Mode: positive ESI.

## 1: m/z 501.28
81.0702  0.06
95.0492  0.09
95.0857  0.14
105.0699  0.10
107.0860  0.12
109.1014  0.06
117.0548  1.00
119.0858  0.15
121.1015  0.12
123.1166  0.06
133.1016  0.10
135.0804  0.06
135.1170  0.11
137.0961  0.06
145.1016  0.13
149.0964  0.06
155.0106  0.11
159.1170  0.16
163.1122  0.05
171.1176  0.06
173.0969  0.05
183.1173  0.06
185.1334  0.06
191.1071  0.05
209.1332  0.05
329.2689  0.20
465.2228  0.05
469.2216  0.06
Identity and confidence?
Fragments with one fitting formula: 171.1176 C13H15+, 163.1122 C11H15O+, 159.1170 C12H15+, 149.0964 C10H13O+, 137.0961 C9H13O+, 135.1170 C10H15+, 135.0804 C9H11O+, 133.1016 C10H13+, 123.1166 C9H15+, 121.1015 C9H13+, 119.0858 C9H11+, 117.0548 C5H9O3+, 109.1014 C8H13+, 107.0860 C8H11+, 105.0699 C8H9+, 95.0857 C7H11+, 95.0492 C6H7O+, 81.0702 C6H9+. It comes off at 9.8 min.

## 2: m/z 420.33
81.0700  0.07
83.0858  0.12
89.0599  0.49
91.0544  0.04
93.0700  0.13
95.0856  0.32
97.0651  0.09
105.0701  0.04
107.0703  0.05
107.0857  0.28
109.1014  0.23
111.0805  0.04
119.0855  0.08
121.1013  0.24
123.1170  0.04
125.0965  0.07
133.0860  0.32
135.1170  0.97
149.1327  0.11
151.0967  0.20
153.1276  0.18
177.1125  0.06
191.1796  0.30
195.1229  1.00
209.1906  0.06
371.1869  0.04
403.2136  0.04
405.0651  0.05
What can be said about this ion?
Fragments with one fitting formula: 153.1276 C10H17O+, 151.0967 C6H15O4+, 149.1327 C11H17+, 135.1170 C10H15+, 133.0860 C6H13O3+, 125.0965 C8H13O+, 121.1013 C9H13+, 119.0855 C9H11+, 109.1014 C8H13+, 107.0857 C8H11+, 107.0703 C4H11O3+, 97.0651 C6H9O+, 95.0856 C7H11+, 93.0700 C7H9+, 89.0599 C4H9O2+, 83.0858 C6H11+, 81.0700 C6H9+. It comes off at 9.7 min.

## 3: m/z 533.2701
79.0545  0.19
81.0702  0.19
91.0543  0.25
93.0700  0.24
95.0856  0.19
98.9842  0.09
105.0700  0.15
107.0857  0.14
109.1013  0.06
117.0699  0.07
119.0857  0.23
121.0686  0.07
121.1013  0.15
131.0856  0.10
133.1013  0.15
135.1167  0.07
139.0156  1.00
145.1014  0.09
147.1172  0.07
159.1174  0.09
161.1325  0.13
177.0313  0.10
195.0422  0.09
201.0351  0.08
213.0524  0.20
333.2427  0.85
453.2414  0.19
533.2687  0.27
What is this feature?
Fragments with one fitting formula: 161.1325 C12H17+, 159.1174 C12H15+, 147.1172 C11H15+, 135.1167 C10H15+, 133.1013 C10H13+, 131.0856 C10H11+, 121.1013 C9H13+, 119.0857 C9H11+, 117.0699 C9H9+, 109.1013 C8H13+, 107.0857 C8H11+, 105.0700 C8H9+, 95.0856 C7H11+, 93.0700 C7H9+, 91.0543 C7H7+, 81.0702 C6H9+, 79.0545 C6H7+. It comes off at 9.5 min.

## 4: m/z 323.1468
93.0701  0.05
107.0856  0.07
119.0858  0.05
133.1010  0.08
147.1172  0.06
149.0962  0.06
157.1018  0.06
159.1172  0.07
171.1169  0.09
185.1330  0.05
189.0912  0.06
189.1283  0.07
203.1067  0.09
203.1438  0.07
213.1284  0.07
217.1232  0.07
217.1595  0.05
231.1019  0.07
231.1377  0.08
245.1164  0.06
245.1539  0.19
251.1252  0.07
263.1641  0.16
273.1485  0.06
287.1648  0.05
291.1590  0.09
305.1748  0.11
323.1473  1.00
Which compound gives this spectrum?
Fragments with one fitting formula: 171.1169 C13H15+, 159.1172 C12H15+, 149.0962 C10H13O+, 147.1172 C11H15+, 133.1010 C10H13+, 119.0858 C9H11+, 107.0856 C8H11+, 93.0701 C7H9+. It comes off at 9.3 min.

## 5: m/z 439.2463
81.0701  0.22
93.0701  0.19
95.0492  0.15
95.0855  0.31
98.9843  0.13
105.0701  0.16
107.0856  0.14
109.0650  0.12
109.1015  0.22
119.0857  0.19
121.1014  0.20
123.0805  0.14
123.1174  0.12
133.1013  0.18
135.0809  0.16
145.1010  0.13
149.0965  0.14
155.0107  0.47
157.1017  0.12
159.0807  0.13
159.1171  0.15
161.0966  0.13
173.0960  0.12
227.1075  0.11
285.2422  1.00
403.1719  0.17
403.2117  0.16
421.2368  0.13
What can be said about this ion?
Fragments with one fitting formula: 159.1171 C12H15+, 149.0965 C10H13O+, 135.0809 C9H11O+, 133.1013 C10H13+, 123.1174 C9H15+, 123.0805 C8H11O+, 121.1014 C9H13+, 119.0857 C9H11+, 109.1015 C8H13+, 109.0650 C7H9O+, 107.0856 C8H11+, 105.0701 C8H9+, 95.0855 C7H11+, 95.0492 C6H7O+, 93.0701 C7H9+, 81.0701 C6H9+. It comes off at 9.9 min.

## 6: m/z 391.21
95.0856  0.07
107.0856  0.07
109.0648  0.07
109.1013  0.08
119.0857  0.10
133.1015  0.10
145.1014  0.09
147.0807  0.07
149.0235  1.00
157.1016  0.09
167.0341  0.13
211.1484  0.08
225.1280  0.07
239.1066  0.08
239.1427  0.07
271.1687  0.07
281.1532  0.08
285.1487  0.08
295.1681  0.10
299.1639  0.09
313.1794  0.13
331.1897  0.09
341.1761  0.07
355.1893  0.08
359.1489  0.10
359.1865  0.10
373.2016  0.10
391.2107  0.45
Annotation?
Fragments with one fitting formula: 133.1015 C10H13+, 119.0857 C9H11+, 109.1013 C8H13+, 109.0648 C7H9O+, 107.0856 C8H11+, 95.0856 C7H11+. It comes off at 9.6 min.

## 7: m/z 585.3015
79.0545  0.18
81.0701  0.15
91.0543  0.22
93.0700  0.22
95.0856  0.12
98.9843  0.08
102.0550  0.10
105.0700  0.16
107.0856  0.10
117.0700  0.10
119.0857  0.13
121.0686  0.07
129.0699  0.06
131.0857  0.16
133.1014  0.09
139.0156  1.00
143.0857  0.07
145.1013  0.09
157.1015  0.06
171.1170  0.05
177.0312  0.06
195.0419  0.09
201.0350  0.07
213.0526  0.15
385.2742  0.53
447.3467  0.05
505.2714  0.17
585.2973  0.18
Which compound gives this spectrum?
Fragments with one fitting formula: 171.1170 C13H15+, 143.0857 C11H11+, 133.1014 C10H13+, 131.0857 C10H11+, 129.0699 C10H9+, 119.0857 C9H11+, 117.0700 C9H9+, 107.0856 C8H11+, 105.0700 C8H9+, 102.0550 C4H8NO2+, 95.0856 C7H11+, 93.0700 C7H9+, 91.0543 C7H7+, 81.0701 C6H9+, 79.0545 C6H7+. It comes off at 10.0 min.

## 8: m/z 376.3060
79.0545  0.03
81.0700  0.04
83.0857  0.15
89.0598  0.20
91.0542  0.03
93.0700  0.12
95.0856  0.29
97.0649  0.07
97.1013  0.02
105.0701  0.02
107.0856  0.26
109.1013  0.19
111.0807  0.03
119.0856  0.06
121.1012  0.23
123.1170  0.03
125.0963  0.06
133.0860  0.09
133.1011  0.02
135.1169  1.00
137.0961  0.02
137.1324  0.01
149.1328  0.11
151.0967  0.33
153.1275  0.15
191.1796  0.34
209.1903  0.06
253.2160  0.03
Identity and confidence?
Fragments with one fitting formula: 153.1275 C10H17O+, 151.0967 C6H15O4+, 149.1328 C11H17+, 135.1169 C10H15+, 133.0860 C6H13O3+, 125.0963 C8H13O+, 121.1012 C9H13+, 119.0856 C9H11+, 109.1013 C8H13+, 107.0856 C8H11+, 97.0649 C6H9O+, 95.0856 C7H11+, 93.0700 C7H9+, 89.0598 C4H9O2+, 83.0857 C6H11+. It comes off at 9.7 min.

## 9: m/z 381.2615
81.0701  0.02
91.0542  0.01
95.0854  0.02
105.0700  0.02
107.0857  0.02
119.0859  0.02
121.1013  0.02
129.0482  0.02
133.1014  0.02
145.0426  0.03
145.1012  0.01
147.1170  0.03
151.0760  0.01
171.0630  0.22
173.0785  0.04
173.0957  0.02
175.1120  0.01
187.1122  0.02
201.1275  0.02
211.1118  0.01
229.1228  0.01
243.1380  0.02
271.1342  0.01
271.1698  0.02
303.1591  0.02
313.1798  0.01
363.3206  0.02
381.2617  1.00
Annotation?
Fragments with one fitting formula: 151.0760 C9H11O2+, 147.1170 C11H15+, 133.1014 C10H13+, 121.1013 C9H13+, 119.0859 C9H11+, 107.0857 C8H11+, 105.0700 C8H9+, 95.0854 C7H11+, 91.0542 C7H7+, 81.0701 C6H9+. It comes off at 9.7 min.

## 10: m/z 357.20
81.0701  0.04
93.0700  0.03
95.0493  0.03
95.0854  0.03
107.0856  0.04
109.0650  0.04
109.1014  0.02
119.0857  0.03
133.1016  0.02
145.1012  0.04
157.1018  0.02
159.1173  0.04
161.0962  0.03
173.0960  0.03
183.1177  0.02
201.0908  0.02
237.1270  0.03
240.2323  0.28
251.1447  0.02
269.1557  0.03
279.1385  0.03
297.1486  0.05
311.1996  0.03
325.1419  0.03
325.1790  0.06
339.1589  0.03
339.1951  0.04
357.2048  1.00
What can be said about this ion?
Fragments with one fitting formula: 159.1173 C12H15+, 133.1016 C10H13+, 119.0857 C9H11+, 109.1014 C8H13+, 109.0650 C7H9O+, 107.0856 C8H11+, 95.0854 C7H11+, 95.0493 C6H7O+, 93.0700 C7H9+, 81.0701 C6H9+. It comes off at 9.2 min.

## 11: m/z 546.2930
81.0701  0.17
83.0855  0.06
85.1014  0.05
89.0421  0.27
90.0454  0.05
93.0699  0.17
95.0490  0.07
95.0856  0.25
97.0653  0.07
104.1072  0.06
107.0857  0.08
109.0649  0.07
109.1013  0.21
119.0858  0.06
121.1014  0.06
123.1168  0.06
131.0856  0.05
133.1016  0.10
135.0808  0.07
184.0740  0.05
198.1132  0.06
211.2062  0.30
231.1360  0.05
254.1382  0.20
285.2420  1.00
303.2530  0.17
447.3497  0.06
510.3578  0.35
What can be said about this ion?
Fragments with one fitting formula: 135.0808 C9H11O+, 133.1016 C10H13+, 131.0856 C10H11+, 123.1168 C9H15+, 121.1014 C9H13+, 119.0858 C9H11+, 109.1013 C8H13+, 109.0649 C7H9O+, 107.0857 C8H11+, 104.1072 C5H14NO+, 97.0653 C6H9O+, 95.0856 C7H11+, 95.0490 C6H7O+, 93.0699 C7H9+, 83.0855 C6H11+, 81.0701 C6H9+. It comes off at 9.8 min.

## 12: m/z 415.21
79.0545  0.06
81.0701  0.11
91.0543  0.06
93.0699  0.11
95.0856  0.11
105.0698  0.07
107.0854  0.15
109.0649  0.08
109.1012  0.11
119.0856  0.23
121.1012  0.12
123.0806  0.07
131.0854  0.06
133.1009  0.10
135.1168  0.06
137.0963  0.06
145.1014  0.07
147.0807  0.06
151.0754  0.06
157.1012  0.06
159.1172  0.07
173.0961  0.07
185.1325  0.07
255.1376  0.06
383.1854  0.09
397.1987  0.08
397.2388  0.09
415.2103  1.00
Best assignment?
Fragments with one fitting formula: 159.1172 C12H15+, 137.0963 C9H13O+, 135.1168 C10H15+, 133.1009 C10H13+, 131.0854 C10H11+, 123.0806 C8H11O+, 121.1012 C9H13+, 119.0856 C9H11+, 109.1012 C8H13+, 109.0649 C7H9O+, 107.0854 C8H11+, 105.0698 C8H9+, 95.0856 C7H11+, 93.0699 C7H9+, 91.0543 C7H7+, 81.0701 C6H9+, 79.0545 C6H7+. It comes off at 9.7 min.

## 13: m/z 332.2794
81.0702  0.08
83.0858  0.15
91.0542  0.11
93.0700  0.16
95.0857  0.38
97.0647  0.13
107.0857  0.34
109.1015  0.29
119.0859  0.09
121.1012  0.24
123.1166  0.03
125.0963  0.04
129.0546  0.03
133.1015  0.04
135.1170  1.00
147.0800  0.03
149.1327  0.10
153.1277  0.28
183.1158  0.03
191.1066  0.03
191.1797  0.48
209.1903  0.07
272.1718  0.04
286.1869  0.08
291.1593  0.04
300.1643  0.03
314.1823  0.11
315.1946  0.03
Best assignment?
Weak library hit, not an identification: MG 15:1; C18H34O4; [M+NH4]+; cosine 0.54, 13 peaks. Fragments with one fitting formula: 121.1012 C9H13+, 119.0859 C9H11+, 109.1015 C8H13+, 107.0857 C8H11+, 97.0647 C6H9O+, 95.0857 C7H11+, 93.0700 C7H9+, 91.0542 C7H7+, 83.0858 C6H11+, 81.0702 C6H9+. It comes off at 9.7 min.

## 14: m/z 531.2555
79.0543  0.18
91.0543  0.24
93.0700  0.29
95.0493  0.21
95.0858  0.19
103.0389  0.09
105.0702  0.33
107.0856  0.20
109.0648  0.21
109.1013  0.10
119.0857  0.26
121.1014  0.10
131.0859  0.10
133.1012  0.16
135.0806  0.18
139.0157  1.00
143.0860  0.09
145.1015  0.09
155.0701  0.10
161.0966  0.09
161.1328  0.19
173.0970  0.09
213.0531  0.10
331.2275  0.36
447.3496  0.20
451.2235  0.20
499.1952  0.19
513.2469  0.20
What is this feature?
Fragments with one fitting formula: 161.1328 C12H17+, 143.0860 C11H11+, 135.0806 C9H11O+, 133.1012 C10H13+, 131.0859 C10H11+, 121.1014 C9H13+, 119.0857 C9H11+, 109.1013 C8H13+, 109.0648 C7H9O+, 107.0856 C8H11+, 105.0702 C8H9+, 103.0389 C4H7O3+, 95.0858 C7H11+, 95.0493 C6H7O+, 93.0700 C7H9+, 91.0543 C7H7+, 79.0543 C6H7+. It comes off at 9.4 min.

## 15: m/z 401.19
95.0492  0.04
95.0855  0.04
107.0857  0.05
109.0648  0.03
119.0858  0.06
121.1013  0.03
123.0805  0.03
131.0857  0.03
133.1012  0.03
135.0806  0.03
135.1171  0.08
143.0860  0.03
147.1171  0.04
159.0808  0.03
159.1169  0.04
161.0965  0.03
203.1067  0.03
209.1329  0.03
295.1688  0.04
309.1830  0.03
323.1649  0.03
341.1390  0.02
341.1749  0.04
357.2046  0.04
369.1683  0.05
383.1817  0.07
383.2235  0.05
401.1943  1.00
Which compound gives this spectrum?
Fragments with one fitting formula: 159.1169 C12H15+, 147.1171 C11H15+, 143.0860 C11H11+, 135.1171 C10H15+, 135.0806 C9H11O+, 133.1012 C10H13+, 131.0857 C10H11+, 123.0805 C8H11O+, 121.1013 C9H13+, 119.0858 C9H11+, 109.0648 C7H9O+, 107.0857 C8H11+, 95.0855 C7H11+, 95.0492 C6H7O+. It comes off at 9.3 min.

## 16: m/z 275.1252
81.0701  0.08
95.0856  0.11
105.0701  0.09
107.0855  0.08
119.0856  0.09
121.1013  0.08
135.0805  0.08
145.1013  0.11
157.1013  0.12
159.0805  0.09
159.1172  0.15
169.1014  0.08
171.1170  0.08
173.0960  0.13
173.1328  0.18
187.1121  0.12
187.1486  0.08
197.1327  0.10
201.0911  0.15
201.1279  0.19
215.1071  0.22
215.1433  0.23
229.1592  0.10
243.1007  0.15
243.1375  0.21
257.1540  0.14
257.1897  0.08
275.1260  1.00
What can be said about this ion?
Fragments with one fitting formula: 173.1328 C13H17+, 159.1172 C12H15+, 135.0805 C9H11O+, 121.1013 C9H13+, 119.0856 C9H11+, 107.0855 C8H11+, 105.0701 C8H9+, 95.0856 C7H11+, 81.0701 C6H9+. It comes off at 9.5 min.

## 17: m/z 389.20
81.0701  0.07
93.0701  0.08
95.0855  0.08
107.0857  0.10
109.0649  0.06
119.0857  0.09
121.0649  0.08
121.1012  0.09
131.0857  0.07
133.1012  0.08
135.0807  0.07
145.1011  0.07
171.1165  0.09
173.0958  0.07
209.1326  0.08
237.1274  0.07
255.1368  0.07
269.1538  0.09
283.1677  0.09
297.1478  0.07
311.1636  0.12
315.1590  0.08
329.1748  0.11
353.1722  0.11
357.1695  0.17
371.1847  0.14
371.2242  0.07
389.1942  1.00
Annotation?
Probably not a sample metabolite as such: calcium adduct ion, CaC18H36NO3Cl+. (p = 0.50). It comes off at 9.2 min.

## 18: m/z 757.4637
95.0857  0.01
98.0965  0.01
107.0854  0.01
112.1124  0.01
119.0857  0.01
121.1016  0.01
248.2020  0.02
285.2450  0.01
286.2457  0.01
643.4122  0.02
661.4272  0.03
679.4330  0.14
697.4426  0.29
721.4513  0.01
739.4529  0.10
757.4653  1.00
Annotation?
Fragments with one fitting formula: 112.1124 C7H14N+. It comes off at 9.4 min.

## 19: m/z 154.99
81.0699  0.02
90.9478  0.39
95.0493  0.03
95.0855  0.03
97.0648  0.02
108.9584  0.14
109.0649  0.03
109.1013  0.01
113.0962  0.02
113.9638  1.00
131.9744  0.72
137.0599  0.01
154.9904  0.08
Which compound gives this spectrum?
Probably not a sample metabolite as such: iron adduct ion, FeC4H7N2O+. (p = 0.92). It comes off at 9.6 min.

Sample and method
Source given for the study: environmental samples
Mass spectrometer: Q Exactive
Preparation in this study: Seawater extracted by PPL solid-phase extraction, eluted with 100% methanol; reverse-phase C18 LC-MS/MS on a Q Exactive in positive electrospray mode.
Material: seawater dissolved organic matter
Latitude and longitude as deposited: 34.85 N, 121.45 W
Extract: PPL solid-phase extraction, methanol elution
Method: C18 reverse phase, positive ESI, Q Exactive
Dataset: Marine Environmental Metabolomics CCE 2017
